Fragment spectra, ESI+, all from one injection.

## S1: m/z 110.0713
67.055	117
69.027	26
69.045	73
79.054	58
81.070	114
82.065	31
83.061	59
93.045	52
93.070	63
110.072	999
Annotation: Composition C5H8N3+; not identified further. Retention time: 12.2 min.

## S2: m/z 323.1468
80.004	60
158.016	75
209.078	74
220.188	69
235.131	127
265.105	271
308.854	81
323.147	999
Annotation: Best ion formula, uncertain: C15H24NaO6+. Retention time: 12.4 min.
Peak assignments: 209.078 = C9H14NaO4+ | 235.131 = C12H20NaO3+ | 265.105 = C12H18NaO5+ | 323.147 = C15H24NaO6+ precursor

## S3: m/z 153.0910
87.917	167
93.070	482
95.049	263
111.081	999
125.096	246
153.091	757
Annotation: Likely formula C9H12O2 ([M+H]+, ion C9H13O2+). Retention time: 12.5 min.
Candidates for C9H12O2 [M+H]+, with the chance of each: CC1C(=O)C(C)C2C=CC1O2 (0.28) | 2-bicyclo[4.1.0]hept-2-enyl acetate, CC(=O)OC1=CCCC2CC12 (0.05) | [(1R,5S,6S)-6-methyl-2-bicyclo[3.1.0]hex-2-enyl] acetate, CC(=O)OC1=CCC2C(C)C12 (0.04) | not listed (0.63)
Peak assignments: 93.070 = C7H9+ | 95.049 = C6H7O+ | 111.081 = C7H11O+ | 125.096 = C8H13O+ | 153.091 = C9H13O2+ precursor

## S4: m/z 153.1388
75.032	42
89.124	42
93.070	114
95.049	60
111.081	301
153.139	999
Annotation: Best ion formula, uncertain: C9H17N2+. Retention time: 12.7 min.

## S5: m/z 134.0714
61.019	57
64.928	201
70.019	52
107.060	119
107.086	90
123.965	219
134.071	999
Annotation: Composition C7H8N3+; not identified further. Retention time: 12.9 min.

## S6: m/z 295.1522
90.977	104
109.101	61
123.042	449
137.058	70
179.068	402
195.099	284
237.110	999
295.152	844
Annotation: Likely formula C14H24O5 ([M+Na]+, ion C14H24NaO5+). Retention time: 12.9 min.
Candidates for C14H24O5 [M+Na]+, with the chance of each: CC(CC1COC(C)(C)O1)C1OC(C)(C)OC1C=O (0.05) | CC=CC1OC(C)(C)OC1C(O)C1COC(C)(C)O1 (0.05) | not listed (0.90)
Peak assignments: 109.101 = C8H13+ | 123.042 = C5H8NaO2+ | 137.058 = C6H10NaO2+ | 179.068 = C8H12NaO3+ | 195.099 = C9H16NaO3+ | 237.110 = C11H18NaO4+ | 295.152 = C14H24NaO5+ precursor

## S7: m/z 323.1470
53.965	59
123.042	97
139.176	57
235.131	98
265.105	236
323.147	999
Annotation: Best ion formula, uncertain: C15H24NaO6+. Retention time: 12.9 min.
Peak assignments: 123.042 = C5H8NaO2+ | 235.131 = C12H20NaO3+ | 265.105 = C12H18NaO5+ | 323.147 = C15H24NaO6+ precursor

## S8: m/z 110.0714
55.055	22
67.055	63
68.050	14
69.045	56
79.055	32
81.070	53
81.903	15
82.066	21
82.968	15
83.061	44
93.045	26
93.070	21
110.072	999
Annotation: Composition C5H8N3+; not identified further. Retention time: 13.0 min.

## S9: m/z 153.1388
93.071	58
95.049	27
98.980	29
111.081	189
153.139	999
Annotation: Best ion formula, uncertain: C9H17N2+. Retention time: 13.2 min.

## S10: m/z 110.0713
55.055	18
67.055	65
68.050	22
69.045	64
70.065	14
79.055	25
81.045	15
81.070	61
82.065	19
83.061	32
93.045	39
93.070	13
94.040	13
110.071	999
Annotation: Composition C5H8N3+; not identified further. Retention time: 13.6 min.
Peak assignments: 55.055 = C4H7+ | 68.050 = C4H6N+ | 69.045 = C3H5N2+ | 70.065 = C4H8N+ | 81.045 = C4H5N2+ | 83.061 = C4H7N2+ | 93.045 = C5H5N2+ | 94.040 = C4H4N3+ | 110.071 = C5H8N3+ precursor

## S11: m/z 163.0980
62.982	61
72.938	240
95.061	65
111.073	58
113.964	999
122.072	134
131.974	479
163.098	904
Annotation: Best ion formula, uncertain: C8H11N4+. This spectrum alone may not be enough to confirm it. Retention time: 13.8 min.

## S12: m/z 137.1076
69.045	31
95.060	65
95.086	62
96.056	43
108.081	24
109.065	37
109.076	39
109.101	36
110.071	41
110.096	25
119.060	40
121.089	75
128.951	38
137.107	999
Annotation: Likely formula C8H12N2 ([M+H]+, ion C8H13N2+). Retention time: 13.8 min.
Candidates for C8H12N2 [M+H]+, with the chance of each: 2-Methyl-3-propylpyrazine, CCCc1nccnc1C (0.12) | not listed (0.88)
Peak assignments: 69.045 = C3H5N2+ | 95.060 = C5H7N2+ | 95.086 = C7H11+ | 108.081 = C7H10N+ | 109.076 = C6H9N2+ | 110.096 = C7H12N+ | 121.089 = C8H11N+• | 137.107 = C8H13N2+ precursor

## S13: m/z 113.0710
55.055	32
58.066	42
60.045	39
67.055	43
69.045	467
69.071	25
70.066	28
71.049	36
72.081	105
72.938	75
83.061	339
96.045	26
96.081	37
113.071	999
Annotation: Likely formula C5H8N2O ([M+H]+, ion C5H9N2O+). Retention time: 13.8 min.
Peak assignments: 55.055 = C4H7+ | 58.066 = C3H8N+ | 60.045 = C2H6NO+ | 69.045 = C3H5N2+ | 70.066 = C4H8N+ | 71.049 = C4H7O+ | 83.061 = C4H7N2+ | 96.045 = C5H6NO+ | 113.071 = C5H9N2O+ precursor

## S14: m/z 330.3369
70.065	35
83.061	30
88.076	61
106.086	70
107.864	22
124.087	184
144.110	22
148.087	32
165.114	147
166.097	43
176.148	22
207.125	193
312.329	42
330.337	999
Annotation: Best ion formula, uncertain: C20H44NO2+. This spectrum alone may not be enough to confirm it. Retention time: 13.8 min.

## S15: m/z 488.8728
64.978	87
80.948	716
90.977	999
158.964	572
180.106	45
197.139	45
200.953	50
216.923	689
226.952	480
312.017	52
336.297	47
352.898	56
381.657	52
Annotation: Likely inorganic or metal-containing ion. Retention time: 13.9 min.

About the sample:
Mass spectrometer: Q Exactive
Sample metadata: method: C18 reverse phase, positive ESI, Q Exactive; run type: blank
Title: SD Zoo - Rhino fecal samples 2019
